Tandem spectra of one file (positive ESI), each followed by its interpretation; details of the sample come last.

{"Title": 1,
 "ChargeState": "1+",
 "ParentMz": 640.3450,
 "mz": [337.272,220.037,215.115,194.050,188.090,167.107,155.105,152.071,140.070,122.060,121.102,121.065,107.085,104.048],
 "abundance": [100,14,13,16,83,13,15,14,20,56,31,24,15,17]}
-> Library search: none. Formula: undetermined. By mass alone: 152.071 C8H10NO2+, 121.065 C8H9O+. Retention time: 10.9 min.

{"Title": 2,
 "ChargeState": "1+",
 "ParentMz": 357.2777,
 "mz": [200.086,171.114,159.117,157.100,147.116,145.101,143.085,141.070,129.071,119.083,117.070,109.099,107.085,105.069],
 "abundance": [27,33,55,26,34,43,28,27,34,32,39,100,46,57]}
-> Ion formula C24H37O2+; adduct and structure open. Retention time: 11.0 min.
Peaks:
105.069 C8H9+
107.085 C8H11+
117.070 C9H9+
141.070 C11H9+
143.085 C11H11+
145.101 C11H13+
147.116 C11H15+
157.100 C12H13+
159.117 C12H15+

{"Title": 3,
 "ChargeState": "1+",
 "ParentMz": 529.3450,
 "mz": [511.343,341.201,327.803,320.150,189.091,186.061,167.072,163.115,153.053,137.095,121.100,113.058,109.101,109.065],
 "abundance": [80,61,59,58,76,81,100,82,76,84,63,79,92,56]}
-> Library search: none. Formula: undetermined. By mass alone: 109.101 C8H13+. Retention time: 11.0 min.

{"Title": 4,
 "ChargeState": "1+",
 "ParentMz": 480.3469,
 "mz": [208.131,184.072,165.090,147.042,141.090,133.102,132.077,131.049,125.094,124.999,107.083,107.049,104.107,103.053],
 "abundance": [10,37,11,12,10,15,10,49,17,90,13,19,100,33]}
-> A weak lead: LPC O-16:1, C24H50NO6P, [M+H]+. Retention time: 11.0 min.
Peaks:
103.053 C8H7+
104.107 C5H14NO+
107.049 C7H7O+
124.999 C2H6O4P+
125.094 C8H13O+
131.049 C9H7O+
133.102 C10H13+
141.090 C8H13O2+
147.042 C9H7O2+
165.090 C10H13O2+
184.072 C5H15NO4P+
208.131 C12H18NO2+

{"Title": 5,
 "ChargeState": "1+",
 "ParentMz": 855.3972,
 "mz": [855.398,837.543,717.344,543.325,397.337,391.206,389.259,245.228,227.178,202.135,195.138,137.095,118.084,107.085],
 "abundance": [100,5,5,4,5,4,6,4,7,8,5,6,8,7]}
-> Ion formula probably C37H68KO19+. Another ion of the same compound would help confirm this. Retention time: 11.0 min.
Peaks:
107.085 C8H11+
137.095 C9H13O+
195.138 C12H19O2+
227.178 C17H23+
389.259 C26H38K+
543.325 C27H52KO8+
717.344 C33H58KO14+
855.398 C37H68KO19+ (precursor)

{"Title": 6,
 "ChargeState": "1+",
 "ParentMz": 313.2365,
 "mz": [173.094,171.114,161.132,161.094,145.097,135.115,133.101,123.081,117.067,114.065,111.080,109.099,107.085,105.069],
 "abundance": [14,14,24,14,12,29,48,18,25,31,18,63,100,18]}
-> Ion formula probably C18H33O4+. Retention time: 11.1 min.
Peaks:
105.069 C8H9+
107.085 C8H11+
111.080 C7H11O+
123.081 C8H11O+
133.101 C10H13+
135.115 C10H15+
161.094 C11H13O+
161.132 C12H17+

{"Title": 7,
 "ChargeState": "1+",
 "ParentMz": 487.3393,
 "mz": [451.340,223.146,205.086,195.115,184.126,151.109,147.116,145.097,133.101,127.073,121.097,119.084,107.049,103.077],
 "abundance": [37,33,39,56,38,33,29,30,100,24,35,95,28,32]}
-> Ion formula probably C30H47O5+. Retention time: 11.1 min.

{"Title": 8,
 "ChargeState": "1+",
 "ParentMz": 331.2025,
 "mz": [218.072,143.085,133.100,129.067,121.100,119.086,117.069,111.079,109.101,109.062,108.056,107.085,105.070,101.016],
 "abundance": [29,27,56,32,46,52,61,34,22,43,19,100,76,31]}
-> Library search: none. Formula: undetermined. By mass alone: 119.086 C9H11+, 109.101 C8H13+, 105.070 C8H9+. Retention time: 11.2 min.

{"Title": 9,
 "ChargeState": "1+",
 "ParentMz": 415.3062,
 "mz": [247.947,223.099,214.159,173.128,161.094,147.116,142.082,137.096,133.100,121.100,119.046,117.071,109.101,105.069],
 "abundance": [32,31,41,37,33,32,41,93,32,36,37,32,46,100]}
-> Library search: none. Formula: undetermined. By mass alone: 133.100 C10H13+, 109.101 C8H13+. Retention time: 11.2 min.

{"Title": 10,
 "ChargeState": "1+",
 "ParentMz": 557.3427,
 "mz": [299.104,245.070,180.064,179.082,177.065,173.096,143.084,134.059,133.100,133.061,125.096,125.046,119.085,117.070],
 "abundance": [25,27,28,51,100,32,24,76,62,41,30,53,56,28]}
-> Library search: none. Formula: undetermined. By mass alone: 133.100 C10H13+, 117.070 C9H9+. Retention time: 11.2 min.

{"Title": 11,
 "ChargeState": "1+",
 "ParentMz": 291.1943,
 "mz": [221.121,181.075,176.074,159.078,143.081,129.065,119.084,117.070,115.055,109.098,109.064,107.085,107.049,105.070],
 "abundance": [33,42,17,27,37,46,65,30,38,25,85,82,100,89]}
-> Ion formula probably C18H27O3+. Retention time: 11.2 min.
Ranked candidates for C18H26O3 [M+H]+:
CCC=CC=C1C(=O)C=CC1CCCCCCCC(=O)O, p=0.14
other, p=0.86
Peaks:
105.070 C8H9+
107.049 C7H7O+
107.085 C8H11+
109.064 C7H9O+
115.055 C9H7+
117.070 C9H9+
119.084 C9H11+

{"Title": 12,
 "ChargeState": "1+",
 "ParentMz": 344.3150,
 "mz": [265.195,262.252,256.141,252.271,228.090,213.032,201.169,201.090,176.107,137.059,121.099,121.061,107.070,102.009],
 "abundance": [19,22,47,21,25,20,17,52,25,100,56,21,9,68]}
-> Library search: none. Candidate ion formulas, none certain: C20H42NO3+ (score 0.47, explains 45%). Retention time: 11.2 min.

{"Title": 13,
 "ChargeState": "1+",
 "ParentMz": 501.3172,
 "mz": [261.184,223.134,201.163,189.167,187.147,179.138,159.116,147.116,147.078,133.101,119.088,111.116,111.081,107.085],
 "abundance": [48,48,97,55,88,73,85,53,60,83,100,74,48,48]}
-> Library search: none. Formula: undetermined. By mass alone: 147.116 C11H15+, 133.101 C10H13+, 111.116 C8H15+. Retention time: 11.3 min.

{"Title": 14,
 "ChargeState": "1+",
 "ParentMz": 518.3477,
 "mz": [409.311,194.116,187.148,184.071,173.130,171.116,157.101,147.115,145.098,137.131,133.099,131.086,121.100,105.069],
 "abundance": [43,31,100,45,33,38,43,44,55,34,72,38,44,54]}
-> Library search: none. Formula: undetermined. By mass alone: 171.116 C13H15+, 157.101 C12H13+, 131.086 C10H11+, 105.069 C8H9+. Retention time: 11.3 min.

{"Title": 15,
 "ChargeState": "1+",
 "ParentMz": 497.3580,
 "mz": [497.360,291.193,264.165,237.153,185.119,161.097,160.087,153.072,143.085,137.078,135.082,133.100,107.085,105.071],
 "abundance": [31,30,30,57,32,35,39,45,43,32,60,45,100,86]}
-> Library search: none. Formula: undetermined. By mass alone: 143.085 C11H11+, 133.100 C10H13+. Retention time: 11.3 min.

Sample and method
Sample origin: Oldenlandia diffusa
Acquired on: 6545 Q-TOF LC/MS
Preparation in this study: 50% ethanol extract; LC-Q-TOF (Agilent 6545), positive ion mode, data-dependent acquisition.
Run details: extract: 50% ethanol; material: herbal medicine (traditional Chinese medicine) extract
Title: TCM BHSSC 50% EtOH extract Positive ion data
Keywords: TCM, 50% EtOH extract
MassIVE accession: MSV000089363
